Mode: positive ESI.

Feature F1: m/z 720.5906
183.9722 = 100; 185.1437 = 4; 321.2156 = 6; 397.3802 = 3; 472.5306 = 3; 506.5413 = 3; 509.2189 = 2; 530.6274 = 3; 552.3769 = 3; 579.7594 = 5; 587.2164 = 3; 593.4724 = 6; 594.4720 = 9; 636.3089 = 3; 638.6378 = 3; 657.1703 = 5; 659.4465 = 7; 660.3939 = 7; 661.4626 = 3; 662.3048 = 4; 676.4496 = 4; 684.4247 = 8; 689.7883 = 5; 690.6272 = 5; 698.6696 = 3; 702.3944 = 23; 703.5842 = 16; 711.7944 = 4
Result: Tentative composition C40H83NO7P+. This scan alone may not settle the call. RT = 79.9 min

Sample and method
Organism or sample type: Homo sapiens
Mass spectrometer: LTQ Orbitrap Velos
This injection: method: lipidomics LC-MS/MS, positive mode, C18 column, LTQ Orbitrap Velos; treatment: mock infection; material: cultured lung cells, lipid extract; time: 0 h; extract: MPLEx chloroform/methanol, organic phase (lipids); strain: Calu-3
Study: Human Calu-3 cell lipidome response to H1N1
